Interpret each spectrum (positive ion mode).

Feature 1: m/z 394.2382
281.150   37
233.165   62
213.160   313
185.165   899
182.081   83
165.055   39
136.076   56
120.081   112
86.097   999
Small ions: 136.076 C8H10NO+, 120.081 C8H10N+, 86.097 C5H12N+. Often a marker: 86.097 (leucine or isoleucine immonium); isomers are possible. Retention 197 s.

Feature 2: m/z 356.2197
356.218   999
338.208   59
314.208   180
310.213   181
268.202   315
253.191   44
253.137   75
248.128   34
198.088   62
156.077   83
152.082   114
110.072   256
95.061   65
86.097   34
Best ion formula, uncertain: C17H30N3O5+. Estimated probability 0.60. Retention 197 s.
Peaks: 86.097 C5H12N+; 95.061 C5H7N2+; 110.072 C5H8N3+; 152.082 C7H10N3O+; 156.077 C6H10N3O2+; 198.088 C8H12N3O3+; 248.128 C14H18NO3+; 253.191 C14H25N2O2+; 268.202 C14H26N3O2+; 310.213 C16H28N3O3+; 314.208 C15H28N3O4+; 338.208 C17H28N3O4+; 356.218 precursor
Possible structures for C17H29N3O5 [M+H]+ (probability): N(alpha)-acetyl-N(tele)-(1,4-dihydroxynonan-3-yl)-histidine, CCCCCC(O)C(CCO)n1cnc(CC(NC(C)=O)C(=O)O)c1 41%; other 59%

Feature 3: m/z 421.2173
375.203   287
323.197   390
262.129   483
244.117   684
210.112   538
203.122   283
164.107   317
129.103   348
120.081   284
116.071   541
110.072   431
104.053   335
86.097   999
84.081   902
Best ion formula, uncertain: C18H33N2O9+. A better scan would help confirm this. Estimated probability 0.73. Retention 198 s.
Peaks: 84.081 C5H10N+; 86.097 C5H12N+; 116.071 C5H10NO2+; 120.081 C8H10N+; 129.103 C6H13N2O+; 164.107 C10H14NO+; 210.112 C11H16NO3+; 262.129 C11H20NO6+; 323.197 C17H27N2O4+

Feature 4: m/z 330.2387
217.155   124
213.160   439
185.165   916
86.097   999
Tentatively Ile-Val-Val, CCC(C)C(N)C(=O)NC(C(=O)NC(C(=O)O)C(C)C)C(C)C or a related isomer (C16H31N3O4, [M+H]+). Estimated probability 0.52. Retention 199 s.
Peaks: 86.097 C5H12N+; 185.165 C10H21N2O+; 213.160 C11H21N2O2+; 217.155 C10H21N2O3+
Possible structures for C16H31N3O4 [M+H]+ (probability): Ile-Val-Val, CCC(C)C(N)C(=O)NC(C(=O)NC(C(=O)O)C(C)C)C(C)C 22%; Leu-Val-Val, CC(C)CC(N)C(=O)NC(C(=O)NC(C(=O)O)C(C)C)C(C)C 19%; Val-Leu-Val, CC(C)CC(NC(=O)C(N)C(C)C)C(=O)NC(C(=O)O)C(C)C 3%; other 56%

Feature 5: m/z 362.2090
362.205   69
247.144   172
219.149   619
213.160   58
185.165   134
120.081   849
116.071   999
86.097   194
Tentatively Phe-Val-Pro, CC(C)C(NC(=O)C(N)Cc1ccccc1)C(=O)N1CCCC1C(=O)O or a related isomer (C19H27N3O4, [M+H]+). Estimated probability 0.51. Retention 200 s.
Peaks: 86.097 C5H12N+; 116.071 C5H10NO2+; 120.081 C8H10N+; 185.165 C10H21N2O+; 213.160 C11H21N2O2+; 219.149 C13H19N2O+; 247.144 C14H19N2O2+; 362.205 precursor
Possible structures for C19H27N3O4 [M+H]+ (probability): Phe-Val-Pro, CC(C)C(NC(=O)C(N)Cc1ccccc1)C(=O)N1CCCC1C(=O)O 9%; Val-Phe-Pro, CC(C)C(N)C(=O)NC(Cc1ccccc1)C(=O)N1CCCC1C(=O)O 7%; other 84%

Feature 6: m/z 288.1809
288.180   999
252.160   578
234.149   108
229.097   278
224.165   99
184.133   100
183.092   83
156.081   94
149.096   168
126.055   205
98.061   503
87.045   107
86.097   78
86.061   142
Likely formula C14H25NO5 ([M+H]+, ion C14H26NO5+). Estimated probability 0.85. Retention 203 s.
Peaks: 86.061 C4H8NO+; 86.097 C5H12N+; 87.045 C4H7O2+; 98.061 C5H8NO+; 126.055 C6H8NO2+; 149.096 C10H13O+; 156.081 C11H10N+; 184.133 C10H18NO2+; 224.165 C13H22NO2+; 234.149 C14H20NO2+; 252.160 C14H22NO3+; 288.180 precursor

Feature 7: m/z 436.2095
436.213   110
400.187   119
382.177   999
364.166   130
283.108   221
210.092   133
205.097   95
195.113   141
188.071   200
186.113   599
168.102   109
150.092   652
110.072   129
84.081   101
Best ion formula, uncertain: C21H30N3O7+. This ion alone may not settle the call. Estimated probability 0.56. Retention 203 s.
Peaks: 84.081 C5H10N+; 110.072 C5H8N3+; 150.092 C9H12NO+; 168.102 C9H14NO2+; 186.113 C9H16NO3+; 188.071 C11H10NO2+; 195.113 C10H15N2O2+; 205.097 C11H13N2O2+; 210.092 C14H12NO+; 364.166 C21H22N3O3+; 382.177 C21H24N3O4+; 400.187 C21H26N3O5+; 436.213 precursor

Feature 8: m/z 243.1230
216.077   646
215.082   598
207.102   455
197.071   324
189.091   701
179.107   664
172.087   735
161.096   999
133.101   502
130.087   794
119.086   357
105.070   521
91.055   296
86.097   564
Neutral losses: 2 H2O to 207.102, 3 H2O to 189.091, CH2O2 + H2O to 179.107. Small ions: 172.087 C10H10N3+, 133.101 C10H13+, 119.086 C9H11+, 105.070 C8H9+, 91.055 C7H7+, 86.097 C5H12N+. Often a marker: 91.055 (benzyl or tropylium), 86.097 (leucine or isoleucine immonium); isomers are possible. Retention 203 s.

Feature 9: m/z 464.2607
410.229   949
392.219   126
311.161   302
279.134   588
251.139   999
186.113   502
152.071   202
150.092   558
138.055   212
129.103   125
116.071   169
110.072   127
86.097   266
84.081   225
Neutral losses: 3 H2O to 410.229. Small ions: 138.055 C7H8NO2+, 129.103 C6H13N2O+, 116.071 C5H10NO2+, 86.097 C5H12N+, 84.081 C5H10N+. Often a marker: 86.097 (leucine or isoleucine immonium), 84.081 (lysine or pipecolate immonium); isomers are possible. Retention 203 s.

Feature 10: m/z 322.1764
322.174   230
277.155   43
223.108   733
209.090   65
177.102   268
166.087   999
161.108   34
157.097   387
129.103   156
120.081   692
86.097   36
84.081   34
[M+H]+ of C16H23N3O4; probably Val-Gly-Phe, CC(C)C(N)C(=O)NCC(=O)NC(Cc1ccccc1)C(=O)O or a near isomer. Estimated probability 0.74. Retention 205 s.
Peaks: 120.081 C8H10N+; 129.103 C6H13N2O+; 157.097 C7H13N2O2+; 166.087 C9H12NO2+; 177.102 C10H13N2O+; 223.108 C11H15N2O3+; 277.155 C15H21N2O3+; 322.174 precursor
Possible structures for C16H23N3O4 [M+H]+ (probability): Val-Gly-Phe, CC(C)C(N)C(=O)NCC(=O)NC(Cc1ccccc1)C(=O)O 74%; other 26%

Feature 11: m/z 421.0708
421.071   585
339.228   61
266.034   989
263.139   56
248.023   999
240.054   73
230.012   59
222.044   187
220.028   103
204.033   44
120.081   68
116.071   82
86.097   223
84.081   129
Tentative formulas, best first: C18H17N2O8S+ 0.65. If right, neutral C18H16N2O8S, [M+H]+. Under C18H17N2O8S+: fragments: 266.034 C8H12NO7S+, 248.023 C8H10NO6S+, 230.012 C8H8NO5S+, 220.028 C7H10NO5S+, 204.033 C7H10NO4S+, 120.081 C8H10N+, 116.071 C5H10NO2+, 84.081 C5H10N+. Retention 205 s.

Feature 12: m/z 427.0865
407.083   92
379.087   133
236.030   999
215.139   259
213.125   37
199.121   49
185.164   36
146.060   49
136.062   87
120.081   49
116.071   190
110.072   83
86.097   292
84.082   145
Small ions: 136.062 C5H6N5+, 116.071 C5H10NO2+, 86.097 C5H12N+, 84.082 C5H10N+. Often a marker: 86.097 (leucine or isoleucine immonium); isomers are possible. Retention 206 s.

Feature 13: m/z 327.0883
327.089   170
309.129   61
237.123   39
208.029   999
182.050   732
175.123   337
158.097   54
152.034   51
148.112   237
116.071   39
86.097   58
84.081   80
[M+H]+ of C11H14N6O4S; best candidate, uncertain: CSc1nc(NC(=O)NC(C(=O)O)C(C)O)c2[nH]cnc2n1. Estimated probability 0.53. Retention 206 s.
Peaks: 84.081 C5H10N+; 86.097 C5H12N+; 152.034 C7H6NO3+; 182.050 C6H8N5S+; 208.029 C7H6N5OS+; 327.089 precursor
Possible structures for C11H14N6O4S [M+H]+ (probability): CSc1nc(NC(=O)NC(C(=O)O)C(C)O)c2[nH]cnc2n1 53%; other 47%

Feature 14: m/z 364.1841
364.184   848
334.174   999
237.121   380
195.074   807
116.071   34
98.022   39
Best ion formula, uncertain: C16H27N3NaO5+. Estimated probability 0.66. Retention 207 s.
Peaks: 195.074 C7H12N2NaO3+; 237.121 C10H18N2NaO3+; 334.174 C15H25N3NaO4+; 364.184 precursor

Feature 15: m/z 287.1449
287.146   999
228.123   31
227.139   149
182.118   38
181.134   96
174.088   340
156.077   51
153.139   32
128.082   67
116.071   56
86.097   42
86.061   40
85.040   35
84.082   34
Small ions: 174.088 C6H12N3O3+, 156.077 C6H10N3O2+, 128.082 C5H10N3O+, 86.097 C5H12N+, 86.061 C4H8NO+, 85.040 C3H5N2O+, 84.082 C5H10N+. Retention 207 s.

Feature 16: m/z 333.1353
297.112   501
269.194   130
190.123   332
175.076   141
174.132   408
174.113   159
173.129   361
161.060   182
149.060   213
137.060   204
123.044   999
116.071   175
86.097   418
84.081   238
Small ions: 123.044 C7H7O2+, 116.071 C5H10NO2+, 86.097 C5H12N+, 84.081 C5H10N+. Often a marker: 86.097 (leucine or isoleucine immonium), 84.081 (lysine or pipecolate immonium); isomers are possible. Tentative formulas, best first: C10H27N2O6P2+ 0.10. Retention 208 s.

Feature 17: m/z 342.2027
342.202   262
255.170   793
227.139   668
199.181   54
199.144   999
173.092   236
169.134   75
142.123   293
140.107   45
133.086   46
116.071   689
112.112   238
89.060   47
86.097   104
Likely formula C16H27N3O5 ([M+H]+, ion C16H28N3O5+). Estimated probability 0.77. Retention 208 s.
Peaks: 86.097 C5H12N+; 89.060 C4H9O2+; 112.112 C7H14N+; 116.071 C5H10NO2+; 133.086 C6H13O3+; 140.107 C8H14NO+; 142.123 C8H16NO+; 169.134 C9H17N2O+; 173.092 C7H13N2O3+; 199.144 C10H19N2O2+; 199.181 C11H23N2O+; 227.139 C11H19N2O3+; 255.170 C13H23N2O3+; 342.202 precursor

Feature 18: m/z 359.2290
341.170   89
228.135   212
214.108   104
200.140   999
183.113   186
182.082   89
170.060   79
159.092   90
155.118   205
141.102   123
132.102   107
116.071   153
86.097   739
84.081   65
Best ion formula, uncertain: C16H31N4O5+. This ion alone may not settle the call. Estimated probability 0.70. Retention 209 s.
Peaks: 84.081 C5H10N+; 86.097 C5H12N+; 116.071 C5H10NO2+; 132.102 C6H14NO2+; 141.102 C7H13N2O+; 155.118 C8H15N2O+; 159.092 C10H11N2+; 170.060 C11H8NO+; 182.082 C9H12NO3+; 183.113 C9H15N2O2+; 200.140 C9H18N3O2+; 214.108 C10H16NO4+; 228.135 C10H18N3O3+

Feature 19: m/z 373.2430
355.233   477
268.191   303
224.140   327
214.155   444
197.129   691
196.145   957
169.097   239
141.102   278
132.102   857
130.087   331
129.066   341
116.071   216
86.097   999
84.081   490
Neutral losses: H2O to 355.233. Tentative formulas, best first: C17H33N4O5+ 0.79. If right, neutral C17H32N4O5, [M+H]+. Under C17H33N4O5+: assigned ions: 355.233 C17H31N4O4+, 268.191 C15H26NO3+, 224.140 C11H18N3O2+, 214.155 C10H20N3O2+, 197.129 C10H17N2O2+, 196.145 C10H18N3O+, 169.097 C8H13N2O2+, 141.102 C7H13N2O+, 132.102 C6H14NO2+, 130.087 C6H12NO2+, 129.066 C5H9N2O2+, 116.071 C5H10NO2+, 86.097 C5H12N+, 84.081 C5H10N+. Retention 209 s.

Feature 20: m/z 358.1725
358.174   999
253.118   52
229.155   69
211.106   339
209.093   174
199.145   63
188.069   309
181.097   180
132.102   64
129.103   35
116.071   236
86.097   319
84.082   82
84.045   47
Best ion formula, uncertain: C17H25N3NaO4+. This ion alone may not settle the call. Estimated probability 0.71. Retention 211 s.
Peaks: 84.045 C4H6NO+; 84.082 C5H10N+; 86.097 C5H12N+; 116.071 C5H10NO2+; 129.103 C6H13N2O+; 132.102 C6H14NO2+; 181.097 C9H13N2O2+; 188.069 C9H11NNaO2+; 199.145 C10H19N2O2+; 209.093 C10H13N2O3+; 211.106 C8H16N2NaO3+; 229.155 C11H21N2O3+; 253.118 C12H17N2O4+; 358.174 precursor

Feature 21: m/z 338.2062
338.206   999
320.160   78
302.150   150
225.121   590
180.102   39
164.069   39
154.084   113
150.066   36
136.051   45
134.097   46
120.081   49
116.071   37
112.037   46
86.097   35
Small ions: 134.097 C9H12N+, 120.081 C8H10N+, 116.071 C5H10NO2+, 86.097 C5H12N+. Retention 213 s.

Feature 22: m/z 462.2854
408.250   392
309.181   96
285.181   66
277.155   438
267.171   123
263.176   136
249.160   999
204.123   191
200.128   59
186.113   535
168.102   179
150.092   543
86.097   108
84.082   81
Small ions: 150.092 C9H12NO+, 86.097 C5H12N+, 84.082 C5H10N+. Retention 213 s.

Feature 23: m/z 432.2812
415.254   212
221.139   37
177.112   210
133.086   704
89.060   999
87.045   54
Likely Nonaethylene glycol, OCCOCCOCCOCCOCCOCCOCCOCCOCCO (C18H38O10, [M+NH4]+). Estimated probability 0.88. Retention 214 s.
Peaks: 87.045 C4H7O2+; 89.060 C4H9O2+ from *CCOCCO; 133.086 C6H13O3+ from *CCOCCOCCO; 177.112 C8H17O4+ from *CCOCCOCCOCCO; 415.254 C18H39O10+
Possible structures for C18H38O10 [M+NH4]+ (probability): Nonaethylene glycol, OCCOCCOCCOCCOCCOCCOCCOCCOCCO 88%; other 12%

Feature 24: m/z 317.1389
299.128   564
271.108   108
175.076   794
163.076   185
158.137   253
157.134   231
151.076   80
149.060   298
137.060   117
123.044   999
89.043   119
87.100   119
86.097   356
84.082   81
Neutral losses: H2O to 299.128. Small ions: 157.134 C8H17N2O+, 123.044 C7H7O2+, 86.097 C5H12N+, 84.082 C5H10N+. Often a marker: 86.097 (leucine or isoleucine immonium); isomers are possible. Retention 214 s.

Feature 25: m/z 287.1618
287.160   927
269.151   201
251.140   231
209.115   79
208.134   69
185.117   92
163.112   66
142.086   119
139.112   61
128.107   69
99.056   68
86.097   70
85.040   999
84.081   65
Best ion formula, uncertain: C13H23N2O5+. Estimated probability 0.72. Retention 215 s.
Peaks: 84.081 C5H10N+; 85.040 C3H5N2O+; 86.097 C5H12N+; 99.056 C4H7N2O+; 128.107 C7H14NO+; 139.112 C9H15O+; 142.086 C7H12NO2+; 163.112 C11H15O+; 185.117 C10H17O3+; 208.134 C12H18NO2+; 251.140 C13H19N2O3+; 269.151 C13H21N2O4+; 287.160 precursor

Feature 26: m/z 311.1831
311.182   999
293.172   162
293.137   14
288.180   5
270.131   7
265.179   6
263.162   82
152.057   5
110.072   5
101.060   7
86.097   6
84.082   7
Best ion formula, uncertain: C15H28NaO5+. Estimated probability 0.58. Retention 215 s.
Peaks: 101.060 C5H9O2+; 263.162 C14H24NaO3+; 265.179 C14H26NaO3+; 293.172 C15H26NaO4+; 311.182 precursor

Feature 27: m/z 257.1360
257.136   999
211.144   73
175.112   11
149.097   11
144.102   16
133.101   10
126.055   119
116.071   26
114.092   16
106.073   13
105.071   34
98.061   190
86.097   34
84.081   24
Small ions: 133.101 C10H13+, 114.092 C6H12NO+, 105.071 C8H9+, 98.061 C5H8NO+, 86.097 C5H12N+, 84.081 C5H10N+. Often a marker: 86.097 (leucine or isoleucine immonium); isomers are possible. Retention 216 s.

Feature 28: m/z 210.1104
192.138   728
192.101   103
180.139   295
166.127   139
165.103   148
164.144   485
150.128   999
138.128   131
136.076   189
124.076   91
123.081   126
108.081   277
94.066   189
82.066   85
Ion formula C9H17NNaO3+; adduct and structure open. This ion alone may not settle the call. Retention 216 s.

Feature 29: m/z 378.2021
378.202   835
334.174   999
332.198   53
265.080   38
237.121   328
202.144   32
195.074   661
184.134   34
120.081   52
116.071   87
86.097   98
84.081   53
Best ion formula, uncertain: C19H28N3O5+. This ion alone may not settle the call. Retention 219 s.

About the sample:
Organism: Mus musculus
Acquired on: Q Exactive
Study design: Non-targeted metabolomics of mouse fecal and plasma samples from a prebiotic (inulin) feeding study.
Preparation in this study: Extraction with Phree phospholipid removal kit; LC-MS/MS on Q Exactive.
Treatment: inulin prebiotic
Material: feces
Extract: Phree phospholipid removal kit
Project: Plasma and Fecal Samples
